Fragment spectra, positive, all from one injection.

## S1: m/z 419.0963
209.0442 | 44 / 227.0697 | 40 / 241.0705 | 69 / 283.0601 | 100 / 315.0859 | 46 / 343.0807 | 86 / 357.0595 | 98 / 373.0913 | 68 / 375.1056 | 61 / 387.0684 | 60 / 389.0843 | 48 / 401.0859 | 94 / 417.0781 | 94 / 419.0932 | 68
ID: Losses from the precursor: H2O to 401.0859, CO2 to 375.1056, CH2O2 to 373.0913. No confident formula. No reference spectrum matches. Retention 3.0 min.

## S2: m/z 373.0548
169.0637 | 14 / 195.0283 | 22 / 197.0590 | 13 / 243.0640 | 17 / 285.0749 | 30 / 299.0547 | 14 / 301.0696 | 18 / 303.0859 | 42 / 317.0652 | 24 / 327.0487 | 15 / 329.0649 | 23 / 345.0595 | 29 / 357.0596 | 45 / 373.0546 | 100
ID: Losses from the precursor: CO to 345.0595, CO2 to 329.0649, CH2O2 to 327.0487, C2H2O3 to 299.0547. Ion C18H13O9+, likely [M+H]+ of C18H12O9; structure open. (p = 0.72). Retention 3.0 min.

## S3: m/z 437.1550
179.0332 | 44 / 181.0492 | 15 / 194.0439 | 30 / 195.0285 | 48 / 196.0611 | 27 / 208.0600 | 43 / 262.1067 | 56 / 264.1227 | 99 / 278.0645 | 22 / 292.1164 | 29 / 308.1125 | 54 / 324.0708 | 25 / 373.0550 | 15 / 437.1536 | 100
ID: Losses from the precursor: C5H7NO3 to 308.1125. No confident formula. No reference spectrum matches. Retention 3.0 min.

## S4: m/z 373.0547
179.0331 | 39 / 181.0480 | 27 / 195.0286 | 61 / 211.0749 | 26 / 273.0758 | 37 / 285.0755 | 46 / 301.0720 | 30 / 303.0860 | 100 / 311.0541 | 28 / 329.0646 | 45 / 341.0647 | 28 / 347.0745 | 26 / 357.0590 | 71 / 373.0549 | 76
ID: Losses from the precursor: CO2 to 329.0646. Main product ions: 329.0646 C17H13O7+, 311.0541 C17H11O6+, 285.0755 C16H13O5+, 211.0749 C14H11O2+, 195.0286 C9H7O5+, 179.0331 C9H7O4+. Ion C18H13O9+, likely [M+H]+ of C18H12O9; structure open. Retention 3.2 min.

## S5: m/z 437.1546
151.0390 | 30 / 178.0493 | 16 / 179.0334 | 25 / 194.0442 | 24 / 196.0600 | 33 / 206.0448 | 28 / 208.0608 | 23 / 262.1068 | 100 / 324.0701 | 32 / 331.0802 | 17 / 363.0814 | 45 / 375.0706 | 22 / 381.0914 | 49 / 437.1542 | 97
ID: Losses from the precursor: C4H8 to 381.0914. No confident formula. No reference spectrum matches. Retention 3.3 min.

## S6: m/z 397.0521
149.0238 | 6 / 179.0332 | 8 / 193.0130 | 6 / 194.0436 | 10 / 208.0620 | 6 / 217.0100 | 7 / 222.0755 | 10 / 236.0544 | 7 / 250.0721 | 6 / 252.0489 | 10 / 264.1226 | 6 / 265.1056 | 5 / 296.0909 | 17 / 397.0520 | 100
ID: No confident formula. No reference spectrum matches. Retention 3.4 min.

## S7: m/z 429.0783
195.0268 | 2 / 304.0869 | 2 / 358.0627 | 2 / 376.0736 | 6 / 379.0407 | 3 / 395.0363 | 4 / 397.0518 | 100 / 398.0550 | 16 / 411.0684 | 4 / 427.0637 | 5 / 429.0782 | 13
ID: Losses from the precursor: CH4O to 397.0518. Ion C19H18NaO10+, likely [M+Na]+ of C19H18O10; structure open. (p = 0.90). Retention 3.5 min.
Candidates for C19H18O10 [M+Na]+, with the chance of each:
  0.10 Aspermicrone A, COC1OC2(OCc3c(C)c(O)c(O)c(O)c32)C(=O)c2c(O)c(O)c(O)c(C)c21
  0.90 not listed

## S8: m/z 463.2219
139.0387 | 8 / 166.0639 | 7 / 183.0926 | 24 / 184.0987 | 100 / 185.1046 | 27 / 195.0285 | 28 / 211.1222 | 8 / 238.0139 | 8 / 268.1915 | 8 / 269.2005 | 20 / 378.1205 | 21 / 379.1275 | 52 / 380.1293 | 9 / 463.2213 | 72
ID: Candidate ion formulas, none certain: C24H32FN2O6+ (83% of fragment height). If right, neutral C24H31FN2O6, [M+H]+. Assuming C24H32FN2O6+: peaks explained: 379.1275 C18H20FN2O6+, 211.1222 C14H15N2+, 183.0926 C9H12FN2O+. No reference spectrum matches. Retention 4.5 min.

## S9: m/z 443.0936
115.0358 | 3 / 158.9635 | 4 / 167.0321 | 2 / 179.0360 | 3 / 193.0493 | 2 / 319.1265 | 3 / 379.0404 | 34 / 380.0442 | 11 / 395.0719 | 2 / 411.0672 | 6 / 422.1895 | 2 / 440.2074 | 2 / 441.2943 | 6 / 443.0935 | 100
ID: Losses from the precursor: CH4O to 411.0672. Assigned ions: 411.0672 C19H16NaO9+, 193.0493 C10H9O4+, 115.0358 C3H8NaO3+. Best ion formula, uncertain: C20H20NaO10+. (p = 0.83). Retention 4.6 min.

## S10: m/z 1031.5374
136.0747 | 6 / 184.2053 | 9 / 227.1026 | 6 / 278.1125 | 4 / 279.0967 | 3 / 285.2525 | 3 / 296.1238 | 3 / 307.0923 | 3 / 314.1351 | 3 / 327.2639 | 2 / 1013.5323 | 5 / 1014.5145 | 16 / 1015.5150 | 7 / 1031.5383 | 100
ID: Ion C48H75N10O15+, likely [M+H]+ of C48H74N10O15; structure open. Likely class: Carboxylic acids and derivatives. (p = 0.94). Retention 4.8 min.

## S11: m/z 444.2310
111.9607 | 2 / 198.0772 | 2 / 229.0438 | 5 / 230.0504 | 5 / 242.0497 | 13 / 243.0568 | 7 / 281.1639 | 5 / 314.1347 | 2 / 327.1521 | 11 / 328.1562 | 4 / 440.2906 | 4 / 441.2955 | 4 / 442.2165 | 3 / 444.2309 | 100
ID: No confident formula. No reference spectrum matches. Retention 5.0 min.

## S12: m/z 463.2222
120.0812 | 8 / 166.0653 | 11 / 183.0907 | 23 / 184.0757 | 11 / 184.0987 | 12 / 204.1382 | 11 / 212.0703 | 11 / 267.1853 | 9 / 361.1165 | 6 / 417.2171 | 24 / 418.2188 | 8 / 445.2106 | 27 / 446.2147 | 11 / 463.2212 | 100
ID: Losses from the precursor: H2O to 445.2106, CH2O2 to 417.2171. Candidate ion formulas, none certain: C24H32FN2O6+ (79% of fragment height). If right, neutral C24H31FN2O6, [M+H]+. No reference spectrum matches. Retention 5.0 min.

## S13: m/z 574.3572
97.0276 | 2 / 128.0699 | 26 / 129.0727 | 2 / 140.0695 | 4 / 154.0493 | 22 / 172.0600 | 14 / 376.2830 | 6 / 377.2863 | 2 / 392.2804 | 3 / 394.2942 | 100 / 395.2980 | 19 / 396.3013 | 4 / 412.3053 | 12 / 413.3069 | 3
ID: Losses from the precursor: C6H10O5 to 412.3053, C6H12O6 to 394.2942. Low-mass fragments fit 172.0600 C7H10NO4+, 154.0493 C7H8NO3+, 128.0699 C6H10NO2+. No confident formula. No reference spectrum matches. Retention 5.0 min.

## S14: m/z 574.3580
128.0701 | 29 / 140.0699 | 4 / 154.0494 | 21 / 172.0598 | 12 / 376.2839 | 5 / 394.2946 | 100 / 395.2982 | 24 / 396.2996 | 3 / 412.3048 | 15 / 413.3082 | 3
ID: Losses from the precursor: C6H10O5 to 412.3048, C6H12O6 to 394.2946. Low-mass fragments fit 172.0598 C7H10NO4+, 154.0494 C7H8NO3+, 128.0701 C6H10NO2+. No confident formula. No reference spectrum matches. Retention 5.1 min.

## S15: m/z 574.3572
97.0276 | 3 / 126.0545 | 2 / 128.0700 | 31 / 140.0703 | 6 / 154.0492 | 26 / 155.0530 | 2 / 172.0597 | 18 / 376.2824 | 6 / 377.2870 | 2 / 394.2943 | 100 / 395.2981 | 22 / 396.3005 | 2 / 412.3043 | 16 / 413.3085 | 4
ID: Losses from the precursor: C6H10O5 to 412.3043, C6H12O6 to 394.2943. Low-mass fragments fit 172.0597 C7H10NO4+, 154.0492 C7H8NO3+, 128.0700 C6H10NO2+. No confident formula. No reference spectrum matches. Retention 5.1 min.

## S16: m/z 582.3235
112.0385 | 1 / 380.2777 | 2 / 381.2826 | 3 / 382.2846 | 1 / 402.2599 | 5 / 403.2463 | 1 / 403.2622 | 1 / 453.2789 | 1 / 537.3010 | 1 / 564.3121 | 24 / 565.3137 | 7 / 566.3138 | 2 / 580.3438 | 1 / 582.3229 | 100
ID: Losses from the precursor: H2O to 564.3121, C6H12O6 to 402.2599. Ion C28H49NNaO10+, likely [M+Na]+ of C28H49NO10; structure open. Another ion of the same compound would help confirm this. (p = 0.73). Retention 5.7 min.

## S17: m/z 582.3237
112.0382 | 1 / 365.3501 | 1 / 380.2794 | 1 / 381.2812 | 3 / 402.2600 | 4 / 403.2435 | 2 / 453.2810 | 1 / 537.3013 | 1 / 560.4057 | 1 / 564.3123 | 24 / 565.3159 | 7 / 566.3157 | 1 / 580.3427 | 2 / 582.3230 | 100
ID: Losses from the precursor: H2O to 564.3123, C6H12O6 to 402.2600. Ion C28H49NNaO10+, likely [M+Na]+ of C28H49NO10; structure open. Another ion of the same compound would help confirm this. (p = 0.74). Retention 5.8 min.

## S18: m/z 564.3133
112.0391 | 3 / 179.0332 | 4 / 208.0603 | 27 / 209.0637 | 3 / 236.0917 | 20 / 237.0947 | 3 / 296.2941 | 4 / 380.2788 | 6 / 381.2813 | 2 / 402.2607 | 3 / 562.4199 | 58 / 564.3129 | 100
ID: Best ion formula, uncertain: C28H47NNaO9+. Another ion of the same compound would help confirm this. Retention 5.9 min.

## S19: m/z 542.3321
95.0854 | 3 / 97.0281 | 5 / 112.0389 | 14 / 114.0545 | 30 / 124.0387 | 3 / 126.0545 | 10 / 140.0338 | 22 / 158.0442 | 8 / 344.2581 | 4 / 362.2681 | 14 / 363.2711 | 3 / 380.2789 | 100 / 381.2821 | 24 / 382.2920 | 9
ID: Losses from the precursor: C6H10O5 to 380.2789, C6H12O6 to 362.2681. Best ion formula, uncertain: C28H48NO9+. Another ion of the same compound would help confirm this. (p = 0.68). Retention 5.9 min.

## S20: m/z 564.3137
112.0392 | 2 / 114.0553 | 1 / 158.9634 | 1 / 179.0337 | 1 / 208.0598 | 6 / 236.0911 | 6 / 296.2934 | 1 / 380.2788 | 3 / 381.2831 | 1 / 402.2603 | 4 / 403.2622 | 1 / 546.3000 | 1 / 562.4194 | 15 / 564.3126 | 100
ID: Losses from the precursor: C6H10O5 to 402.2603. Low-mass fragments fit 112.0392 C5H6NO2+. No confident formula. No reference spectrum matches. Retention 6.0 min.

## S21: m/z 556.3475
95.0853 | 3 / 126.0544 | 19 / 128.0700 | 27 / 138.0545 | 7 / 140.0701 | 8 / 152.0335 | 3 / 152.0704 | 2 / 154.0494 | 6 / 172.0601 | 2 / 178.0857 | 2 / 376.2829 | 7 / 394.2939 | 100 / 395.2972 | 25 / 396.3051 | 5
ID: Losses from the precursor: C6H10O5 to 394.2939. Best ion formula, uncertain: C29H50NO9+. (p = 0.65). Retention 6.1 min.

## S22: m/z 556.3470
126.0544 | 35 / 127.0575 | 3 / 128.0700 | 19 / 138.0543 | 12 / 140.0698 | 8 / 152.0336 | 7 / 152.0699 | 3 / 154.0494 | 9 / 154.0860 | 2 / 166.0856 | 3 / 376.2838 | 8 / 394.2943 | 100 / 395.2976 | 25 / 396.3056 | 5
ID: Losses from the precursor: C6H10O5 to 394.2943. Best ion formula, uncertain: C29H50NO9+. (p = 0.65). Retention 6.1 min.

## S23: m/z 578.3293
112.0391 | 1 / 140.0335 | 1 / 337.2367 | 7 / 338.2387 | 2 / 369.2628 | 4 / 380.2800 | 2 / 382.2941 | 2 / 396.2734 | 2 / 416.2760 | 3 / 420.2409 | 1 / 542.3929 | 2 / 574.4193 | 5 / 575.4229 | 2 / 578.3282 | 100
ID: Losses from the precursor: C6H10O5 to 416.2760. Low-mass fragments fit 140.0335 C6H6NO3+, 112.0391 C5H6NO2+. No confident formula. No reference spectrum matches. Retention 6.3 min.

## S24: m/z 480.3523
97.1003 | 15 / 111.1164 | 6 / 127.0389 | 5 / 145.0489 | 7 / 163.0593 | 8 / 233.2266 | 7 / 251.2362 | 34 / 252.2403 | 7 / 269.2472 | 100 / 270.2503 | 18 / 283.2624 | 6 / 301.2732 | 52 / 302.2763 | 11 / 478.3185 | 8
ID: Assigned ions: 301.2732 C18H37O3+, 269.2472 C17H33O2+. Ion C24H50NO8+, likely [M+NH4]+ of C24H46O8; structure open. (p = 0.82). Retention 6.6 min.

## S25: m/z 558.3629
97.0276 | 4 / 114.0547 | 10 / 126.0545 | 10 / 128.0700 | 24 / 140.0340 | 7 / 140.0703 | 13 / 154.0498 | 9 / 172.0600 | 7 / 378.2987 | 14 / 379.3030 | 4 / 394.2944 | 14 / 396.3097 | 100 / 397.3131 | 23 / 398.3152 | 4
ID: Losses from the precursor: C6H10O5 to 396.3097, C6H12O6 to 378.2987. Tentatively Epicoccamide, CC(CCCCCCCCCCCCCCOC1OC(CO)C(O)C(O)C1O)C(O)=C1C(=O)C(C)N(C)C1=O or a related isomer (C29H51NO9, [M+H]+). Likely class: Fatty Acyls. (p = 0.57). Retention 6.6 min.
Candidates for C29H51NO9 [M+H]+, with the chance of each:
  0.57 Epicoccamide, CC(CCCCCCCCCCCCCCOC1OC(CO)C(O)C(O)C1O)C(O)=C1C(=O)C(C)N(C)C1=O
  0.43 not listed

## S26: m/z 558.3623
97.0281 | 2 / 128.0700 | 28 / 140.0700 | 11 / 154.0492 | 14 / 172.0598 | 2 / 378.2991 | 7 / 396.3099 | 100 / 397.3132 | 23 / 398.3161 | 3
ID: Losses from the precursor: C6H10O5 to 396.3099. Fragment formulas: 396.3099 C23H42NO4+, 128.0700 C6H10NO2+. Tentatively Epicoccamide, CC(CCCCCCCCCCCCCCOC1OC(CO)C(O)C(O)C1O)C(O)=C1C(=O)C(C)N(C)C1=O or a related isomer (C29H51NO9, [M+H]+). Likely class: Fatty Acyls. (p = 0.59). Retention 6.7 min.
Candidates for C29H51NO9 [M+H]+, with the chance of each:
  0.59 Epicoccamide, CC(CCCCCCCCCCCCCCOC1OC(CO)C(O)C(O)C1O)C(O)=C1C(=O)C(C)N(C)C1=O
  0.41 not listed

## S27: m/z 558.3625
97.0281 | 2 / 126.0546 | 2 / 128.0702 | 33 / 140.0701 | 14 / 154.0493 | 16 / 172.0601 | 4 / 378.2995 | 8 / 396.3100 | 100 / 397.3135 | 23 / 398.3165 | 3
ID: Losses from the precursor: C6H10O5 to 396.3100. Tentatively Epicoccamide, CC(CCCCCCCCCCCCCCOC1OC(CO)C(O)C(O)C1O)C(O)=C1C(=O)C(C)N(C)C1=O or a related isomer (C29H51NO9, [M+H]+). Likely class: Fatty Acyls. (p = 0.59). Retention 6.7 min.
Candidates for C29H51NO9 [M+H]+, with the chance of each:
  0.59 Epicoccamide, CC(CCCCCCCCCCCCCCOC1OC(CO)C(O)C(O)C1O)C(O)=C1C(=O)C(C)N(C)C1=O
  0.41 not listed

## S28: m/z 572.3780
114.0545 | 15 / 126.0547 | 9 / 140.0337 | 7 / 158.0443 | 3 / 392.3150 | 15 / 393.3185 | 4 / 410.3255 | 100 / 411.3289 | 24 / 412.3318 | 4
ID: Losses from the precursor: C6H10O5 to 410.3255, C6H12O6 to 392.3150. Fragments: 410.3255 C24H44NO4+, 392.3150 C24H42NO3+, 126.0547 C6H8NO2+, 114.0545 C5H8NO2+. Ion C30H54NO9+, likely [M+H]+ of C30H53NO9; structure open. (p = 0.88). Retention 7.0 min.

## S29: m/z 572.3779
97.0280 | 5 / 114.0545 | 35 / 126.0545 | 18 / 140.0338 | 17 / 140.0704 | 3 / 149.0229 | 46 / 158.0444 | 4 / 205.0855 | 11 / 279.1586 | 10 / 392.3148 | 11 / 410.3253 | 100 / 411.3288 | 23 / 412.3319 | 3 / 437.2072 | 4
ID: Losses from the precursor: C6H10O5 to 410.3253, C6H12O6 to 392.3148. Ion C30H54NO9+, likely [M+H]+ of C30H53NO9; structure open. (p = 0.85). Retention 7.1 min.

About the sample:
Source given for the study: culture-fungus
Mass spectrometer: maXis
Method: maXis QTOF LC-MS
Medium: rice
Material: fungal culture extract on rice medium
Project: Deep Sea Marine Fungus VLC Fractions
Keywords: Fungus, Marine, Solid media, Extracts
